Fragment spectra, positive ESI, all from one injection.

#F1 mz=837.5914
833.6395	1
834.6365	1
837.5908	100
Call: Best ion formula, uncertain: C42H86NaO14+. Another ion of the same compound would help confirm this. tR 7.6 min.

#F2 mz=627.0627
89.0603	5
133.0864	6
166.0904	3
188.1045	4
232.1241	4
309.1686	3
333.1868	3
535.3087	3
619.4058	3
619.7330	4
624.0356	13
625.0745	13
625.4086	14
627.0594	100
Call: By mass alone: 133.0864 C6H13O3+, 89.0603 C4H9O2+. No formula scored well. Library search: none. tR 7.7 min.

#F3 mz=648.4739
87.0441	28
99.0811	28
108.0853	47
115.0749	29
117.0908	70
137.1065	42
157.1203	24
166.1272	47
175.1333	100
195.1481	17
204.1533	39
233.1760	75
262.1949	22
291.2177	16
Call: By mass alone: 137.1065 C8H13N2+, 117.0908 C6H13O2+, 99.0811 C6H11O+. No formula scored well. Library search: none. tR 7.6 min.

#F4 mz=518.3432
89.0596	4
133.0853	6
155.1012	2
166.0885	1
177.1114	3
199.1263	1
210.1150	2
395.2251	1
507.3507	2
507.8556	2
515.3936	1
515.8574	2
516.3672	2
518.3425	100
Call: By mass alone: 89.0596 C4H9O2+. No formula scored well. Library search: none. tR 7.5 min.

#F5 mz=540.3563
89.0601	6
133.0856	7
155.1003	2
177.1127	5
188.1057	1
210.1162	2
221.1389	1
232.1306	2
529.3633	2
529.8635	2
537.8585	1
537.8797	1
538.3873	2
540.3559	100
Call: By mass alone: 89.0601 C4H9O2+. No formula scored well. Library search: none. tR 7.5 min.

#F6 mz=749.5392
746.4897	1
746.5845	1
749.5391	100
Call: Best ion formula, uncertain: C38H78NaO12+. Another ion of the same compound would help confirm this. tR 7.6 min.

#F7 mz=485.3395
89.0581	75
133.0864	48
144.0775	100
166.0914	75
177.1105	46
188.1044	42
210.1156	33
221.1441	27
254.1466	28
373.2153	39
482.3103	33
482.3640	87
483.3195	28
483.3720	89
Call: By mass alone: 133.0864 C6H13O3+. No formula scored well. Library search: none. tR 7.5 min.

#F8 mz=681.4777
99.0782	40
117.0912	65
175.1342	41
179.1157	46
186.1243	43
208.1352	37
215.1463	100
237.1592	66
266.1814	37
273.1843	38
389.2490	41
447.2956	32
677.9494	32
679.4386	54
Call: By mass alone: 117.0912 C6H13O2+. No formula scored well. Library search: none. tR 7.6 min.

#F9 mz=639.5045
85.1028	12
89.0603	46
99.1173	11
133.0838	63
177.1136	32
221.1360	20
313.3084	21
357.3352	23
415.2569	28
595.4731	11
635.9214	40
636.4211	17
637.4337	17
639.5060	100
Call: Best ion formula, uncertain: C34H71O10+. A better scan would help confirm this. tR 7.7 min.

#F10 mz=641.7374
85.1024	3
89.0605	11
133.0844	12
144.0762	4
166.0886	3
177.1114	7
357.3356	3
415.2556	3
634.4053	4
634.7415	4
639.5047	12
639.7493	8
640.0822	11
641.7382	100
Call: By mass alone: 144.0762 C5H10N3O2+. No formula scored well. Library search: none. tR 7.7 min.

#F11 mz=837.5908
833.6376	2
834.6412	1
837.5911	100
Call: Best ion formula, uncertain: C42H86NaO14+. Another ion of the same compound would help confirm this. tR 7.6 min.

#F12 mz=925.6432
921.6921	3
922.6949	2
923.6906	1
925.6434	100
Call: Best ion formula, uncertain: C46H94NaO16+. Another ion of the same compound would help confirm this. tR 7.5 min.

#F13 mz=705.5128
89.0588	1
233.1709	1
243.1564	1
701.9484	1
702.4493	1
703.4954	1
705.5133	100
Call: Best ion formula, uncertain: C36H74NaO11+. Another ion of the same compound would help confirm this. tR 7.6 min.

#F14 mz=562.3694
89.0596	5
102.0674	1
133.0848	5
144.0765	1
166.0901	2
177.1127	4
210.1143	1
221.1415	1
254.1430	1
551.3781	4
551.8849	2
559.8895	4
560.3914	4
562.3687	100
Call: By mass alone: 144.0765 C5H10N3O2+, 89.0596 C4H9O2+. No formula scored well. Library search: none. tR 7.5 min.

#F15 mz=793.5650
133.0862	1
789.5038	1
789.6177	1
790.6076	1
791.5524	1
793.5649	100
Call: Best ion formula, uncertain: C40H82NaO13+. Another ion of the same compound would help confirm this. tR 7.6 min.

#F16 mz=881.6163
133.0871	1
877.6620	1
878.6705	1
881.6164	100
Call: Composition C44H90NaO15+; not identified further. Another ion of the same compound would help confirm this. tR 7.6 min.

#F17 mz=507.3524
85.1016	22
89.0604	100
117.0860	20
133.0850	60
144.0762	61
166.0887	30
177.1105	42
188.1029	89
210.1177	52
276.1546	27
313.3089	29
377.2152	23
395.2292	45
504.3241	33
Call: By mass alone: 144.0762 C5H10N3O2+, 89.0604 C4H9O2+, 85.1016 C6H13+. No formula scored well. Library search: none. tR 7.5 min.

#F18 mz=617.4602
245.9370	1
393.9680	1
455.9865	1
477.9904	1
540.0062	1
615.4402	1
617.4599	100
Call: Composition C32H66NaO9+; not identified further. Another ion of the same compound would help confirm this. tR 7.7 min.

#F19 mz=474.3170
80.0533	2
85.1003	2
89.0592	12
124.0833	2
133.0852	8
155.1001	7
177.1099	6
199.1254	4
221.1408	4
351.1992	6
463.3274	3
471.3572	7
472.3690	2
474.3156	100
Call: By mass alone: 89.0592 C4H9O2+. No formula scored well. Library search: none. tR 7.5 min.

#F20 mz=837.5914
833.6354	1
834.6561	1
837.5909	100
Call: Best ion formula, uncertain: C42H86NaO14+. Another ion of the same compound would help confirm this. tR 7.6 min.

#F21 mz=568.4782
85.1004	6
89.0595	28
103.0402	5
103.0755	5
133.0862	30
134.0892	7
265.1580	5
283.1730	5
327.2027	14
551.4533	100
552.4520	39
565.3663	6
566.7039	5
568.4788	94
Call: Tentatively CCCCCCCCCCCCCCCCOCCOCCOCCOCCOCCOCCOCCO or a related isomer (C30H62O8, [M+NH4]+). Class: Organooxygen compounds. Confidence 0.62. tR 7.7 min.
Possible structures for C30H62O8 [M+NH4]+ (probability): CCCCCCCCCCCCCCCCOCCOCCOCCOCCOCCOCCOCCO, p=0.62; not listed, p=0.38

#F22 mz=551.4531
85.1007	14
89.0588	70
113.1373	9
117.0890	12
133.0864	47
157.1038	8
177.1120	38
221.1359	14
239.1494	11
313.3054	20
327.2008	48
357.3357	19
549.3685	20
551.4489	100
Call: C30H63O8+; most likely C30H62O8 as [M+H]+. No structure assigned. A better scan would help confirm this. Confidence 0.87. tR 7.7 min.
Possible structures for C30H62O8 [M+H]+ (probability): CCCCCCCCCCCCCCCCOCCOCCOCCOCCOCCOCCOCCO, p=0.28; not listed, p=0.72

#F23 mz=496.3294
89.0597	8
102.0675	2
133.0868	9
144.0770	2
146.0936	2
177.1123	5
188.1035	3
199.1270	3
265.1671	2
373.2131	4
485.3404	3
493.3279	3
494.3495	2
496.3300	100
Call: By mass alone: 89.0597 C4H9O2+. No formula scored well. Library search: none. tR 7.5 min.

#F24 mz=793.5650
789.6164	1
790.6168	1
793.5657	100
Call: Best ion formula, uncertain: C40H82NaO13+. Another ion of the same compound would help confirm this. tR 7.6 min.

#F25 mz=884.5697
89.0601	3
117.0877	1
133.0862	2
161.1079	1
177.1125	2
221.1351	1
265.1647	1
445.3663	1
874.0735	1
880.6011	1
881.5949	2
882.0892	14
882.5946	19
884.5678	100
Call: By mass alone: 133.0862 C6H13O3+, 89.0601 C4H9O2+. No formula scored well. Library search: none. tR 7.8 min.

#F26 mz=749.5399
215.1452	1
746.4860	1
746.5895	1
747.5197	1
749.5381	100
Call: Best ion formula, uncertain: C38H78NaO12+. Another ion of the same compound would help confirm this. tR 7.6 min.

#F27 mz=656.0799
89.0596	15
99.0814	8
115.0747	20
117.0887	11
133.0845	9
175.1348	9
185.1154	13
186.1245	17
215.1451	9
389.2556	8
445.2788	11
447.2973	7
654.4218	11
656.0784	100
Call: By mass alone: 89.0596 C4H9O2+. No formula scored well. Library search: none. tR 7.7 min.

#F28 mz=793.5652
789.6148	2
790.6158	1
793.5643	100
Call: Best ion formula, uncertain: C40H82NaO13+. Another ion of the same compound would help confirm this. tR 7.6 min.

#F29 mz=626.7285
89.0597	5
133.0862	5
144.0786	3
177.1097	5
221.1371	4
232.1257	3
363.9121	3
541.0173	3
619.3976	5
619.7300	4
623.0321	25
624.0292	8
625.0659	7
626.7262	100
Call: By mass alone: 133.0862 C6H13O3+, 89.0597 C4H9O2+. No formula scored well. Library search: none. tR 7.7 min.
